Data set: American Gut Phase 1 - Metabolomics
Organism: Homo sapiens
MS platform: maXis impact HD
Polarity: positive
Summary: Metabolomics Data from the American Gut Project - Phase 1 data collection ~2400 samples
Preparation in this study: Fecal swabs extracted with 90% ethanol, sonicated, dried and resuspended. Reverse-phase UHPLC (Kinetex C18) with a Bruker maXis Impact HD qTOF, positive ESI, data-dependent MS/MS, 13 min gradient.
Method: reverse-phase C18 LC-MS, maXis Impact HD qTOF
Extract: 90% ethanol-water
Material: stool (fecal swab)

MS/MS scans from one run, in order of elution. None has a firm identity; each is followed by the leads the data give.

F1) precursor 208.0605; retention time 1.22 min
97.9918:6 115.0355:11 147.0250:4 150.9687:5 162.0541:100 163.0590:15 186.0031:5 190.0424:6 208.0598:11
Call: Best ion formula, uncertain: C10H10NO4+.
Peaks: m/z 162.0541 C9H8NO2+ loss of CH2O2; m/z 208.0598 C10H10NO4+ (precursor)

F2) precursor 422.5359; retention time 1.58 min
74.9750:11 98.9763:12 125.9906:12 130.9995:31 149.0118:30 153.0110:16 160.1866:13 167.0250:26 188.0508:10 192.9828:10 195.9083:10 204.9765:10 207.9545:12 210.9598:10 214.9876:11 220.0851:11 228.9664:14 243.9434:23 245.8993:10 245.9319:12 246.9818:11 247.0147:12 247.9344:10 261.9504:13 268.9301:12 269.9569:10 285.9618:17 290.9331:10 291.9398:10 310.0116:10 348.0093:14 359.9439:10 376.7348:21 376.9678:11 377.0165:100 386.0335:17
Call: Reads as inorganic or metal-containing ion.

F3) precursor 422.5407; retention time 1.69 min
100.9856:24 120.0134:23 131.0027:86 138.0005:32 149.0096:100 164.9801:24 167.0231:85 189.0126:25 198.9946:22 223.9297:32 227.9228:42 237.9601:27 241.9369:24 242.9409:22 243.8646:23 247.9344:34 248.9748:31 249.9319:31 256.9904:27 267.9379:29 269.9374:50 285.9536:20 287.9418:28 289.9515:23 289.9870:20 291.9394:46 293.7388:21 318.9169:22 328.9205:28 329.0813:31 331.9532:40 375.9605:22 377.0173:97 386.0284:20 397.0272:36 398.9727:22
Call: Reads as inorganic or metal-containing ion.

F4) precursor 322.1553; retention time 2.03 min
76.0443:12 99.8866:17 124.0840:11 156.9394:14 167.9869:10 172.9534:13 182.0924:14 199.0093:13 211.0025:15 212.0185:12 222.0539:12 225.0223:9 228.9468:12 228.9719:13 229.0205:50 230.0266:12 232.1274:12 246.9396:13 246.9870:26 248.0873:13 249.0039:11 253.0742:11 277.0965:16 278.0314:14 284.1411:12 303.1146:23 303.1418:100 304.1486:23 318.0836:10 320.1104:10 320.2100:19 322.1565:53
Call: Best ion formula, uncertain: C19H20N3O2+. A better scan would help confirm this.

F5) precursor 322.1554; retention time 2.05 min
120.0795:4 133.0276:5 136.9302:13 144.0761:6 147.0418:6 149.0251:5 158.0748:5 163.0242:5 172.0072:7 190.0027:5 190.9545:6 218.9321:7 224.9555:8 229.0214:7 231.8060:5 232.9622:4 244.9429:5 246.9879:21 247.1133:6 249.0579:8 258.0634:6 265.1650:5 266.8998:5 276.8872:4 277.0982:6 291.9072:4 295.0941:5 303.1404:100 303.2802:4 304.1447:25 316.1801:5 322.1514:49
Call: Best ion formula, uncertain: C19H20N3O2+.

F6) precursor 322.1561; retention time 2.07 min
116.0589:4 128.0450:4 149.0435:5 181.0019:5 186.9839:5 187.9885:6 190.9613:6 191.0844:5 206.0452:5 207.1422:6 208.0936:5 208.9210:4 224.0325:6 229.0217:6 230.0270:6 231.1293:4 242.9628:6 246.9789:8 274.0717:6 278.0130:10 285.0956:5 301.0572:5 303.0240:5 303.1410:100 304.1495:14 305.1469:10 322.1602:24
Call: Best ion formula, uncertain: C19H20N3O2+. A better scan would help confirm this.

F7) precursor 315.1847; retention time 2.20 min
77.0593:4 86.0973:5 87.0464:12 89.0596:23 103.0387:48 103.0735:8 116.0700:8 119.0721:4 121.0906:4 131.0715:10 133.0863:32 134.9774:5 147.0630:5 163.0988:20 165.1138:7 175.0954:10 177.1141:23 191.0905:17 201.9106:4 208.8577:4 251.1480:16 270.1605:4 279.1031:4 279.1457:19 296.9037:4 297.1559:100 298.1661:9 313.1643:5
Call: Likely magnesium adduct ion: MgC15H31O3S+.

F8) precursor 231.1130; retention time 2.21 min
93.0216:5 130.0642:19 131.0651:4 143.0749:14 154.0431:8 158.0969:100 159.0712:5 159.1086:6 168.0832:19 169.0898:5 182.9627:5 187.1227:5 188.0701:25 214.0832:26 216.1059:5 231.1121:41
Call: [M+H]+ of C13H14N2O2, probably Tetrahydroharman-3-carboxylic acid, CC1NC(C(=O)O)Cc2c1[nH]c1ccccc21. A better scan would help confirm this.
Chance of each structure for C13H14N2O2 [M+H]+: Tetrahydroharman-3-carboxylic acid, CC1NC(C(=O)O)Cc2c1[nH]c1ccccc21 0.77; none of these 0.23
Peaks: m/z 130.0642 C9H8N+ indolylmethyl (quinolinium); m/z 158.0969 C11H12N+ loss of C2H3NO2; m/z 187.1227 C12H15N2+ loss of CO2; m/z 188.0701 C11H10NO2+ loss of C2H5N; m/z 231.1121 C13H15N2O2+ (precursor)

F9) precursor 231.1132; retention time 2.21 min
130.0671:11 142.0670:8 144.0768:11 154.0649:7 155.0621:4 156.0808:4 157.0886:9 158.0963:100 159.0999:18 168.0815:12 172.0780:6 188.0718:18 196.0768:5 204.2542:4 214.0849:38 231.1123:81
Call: [M+H]+ of C13H14N2O2, probably Tetrahydroharman-3-carboxylic acid, CC1NC(C(=O)O)Cc2c1[nH]c1ccccc21. Likely class: Harmala alkaloids. A better scan would help confirm this.
Chance of each structure for C13H14N2O2 [M+H]+: Tetrahydroharman-3-carboxylic acid, CC1NC(C(=O)O)Cc2c1[nH]c1ccccc21 0.80; none of these 0.20
Peaks: m/z 154.0649 C11H8N+ loss of C2H7NO2; m/z 156.0808 C11H10N+ loss of C2H5NO2; m/z 158.0963 C11H12N+ loss of C2H3NO2; m/z 168.0815 C12H10N+ loss of CH5NO2; m/z 214.0849 C13H12NO2+ loss of NH3; m/z 231.1123 C13H15N2O2+ (precursor)

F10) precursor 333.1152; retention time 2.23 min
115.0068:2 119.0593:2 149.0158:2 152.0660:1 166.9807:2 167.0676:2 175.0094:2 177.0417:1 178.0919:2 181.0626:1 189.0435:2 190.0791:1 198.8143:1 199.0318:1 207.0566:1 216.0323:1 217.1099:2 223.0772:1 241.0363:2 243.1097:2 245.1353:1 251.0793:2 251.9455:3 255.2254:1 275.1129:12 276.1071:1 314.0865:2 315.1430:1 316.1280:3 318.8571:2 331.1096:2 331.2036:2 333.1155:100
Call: Best ion formula, uncertain: C12H22NaO9+. A better scan would help confirm this.

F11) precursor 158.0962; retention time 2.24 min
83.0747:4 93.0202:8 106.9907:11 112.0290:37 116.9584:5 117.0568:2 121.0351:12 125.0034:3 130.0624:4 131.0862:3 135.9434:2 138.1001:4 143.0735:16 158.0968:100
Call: Best ion formula, uncertain: C11H12N+. May be an in-source fragment.

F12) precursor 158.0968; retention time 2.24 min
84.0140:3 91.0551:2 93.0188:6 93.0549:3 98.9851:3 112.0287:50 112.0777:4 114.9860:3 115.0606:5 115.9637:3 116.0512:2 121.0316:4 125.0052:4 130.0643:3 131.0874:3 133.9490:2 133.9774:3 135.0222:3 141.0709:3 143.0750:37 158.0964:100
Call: Best ion formula, uncertain: C11H12N+. May be an in-source fragment.

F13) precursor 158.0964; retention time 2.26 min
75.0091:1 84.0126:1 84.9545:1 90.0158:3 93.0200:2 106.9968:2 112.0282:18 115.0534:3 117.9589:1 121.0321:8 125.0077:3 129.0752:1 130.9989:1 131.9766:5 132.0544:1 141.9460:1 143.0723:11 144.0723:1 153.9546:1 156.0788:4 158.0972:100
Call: Best ion formula, uncertain: C11H12N+. May be an in-source fragment.

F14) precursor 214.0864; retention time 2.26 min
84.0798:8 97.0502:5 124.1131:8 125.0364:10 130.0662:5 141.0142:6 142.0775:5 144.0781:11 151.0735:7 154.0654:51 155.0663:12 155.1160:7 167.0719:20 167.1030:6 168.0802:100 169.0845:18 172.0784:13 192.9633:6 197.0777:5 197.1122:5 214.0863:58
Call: Likely formula C13H11NO2 ([M+H]+, ion C13H12NO2+). A better scan would help confirm this.
Peaks: m/z 154.0654 C11H8N+ loss of C2H4O2; m/z 167.0719 C12H9N+•; m/z 168.0802 C12H10N+ loss of CH2O2; m/z 214.0863 C13H12NO2+ (precursor)

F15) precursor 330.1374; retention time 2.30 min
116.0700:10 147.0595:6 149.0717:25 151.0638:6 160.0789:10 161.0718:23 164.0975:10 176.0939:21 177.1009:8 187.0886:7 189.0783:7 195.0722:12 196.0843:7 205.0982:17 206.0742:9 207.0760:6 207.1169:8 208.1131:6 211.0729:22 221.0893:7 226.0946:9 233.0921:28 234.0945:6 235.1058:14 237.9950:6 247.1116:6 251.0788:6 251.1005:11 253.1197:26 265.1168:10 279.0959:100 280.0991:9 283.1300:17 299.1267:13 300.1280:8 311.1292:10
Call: Likely calcium adduct ion: CaC9H28N3O5S+.
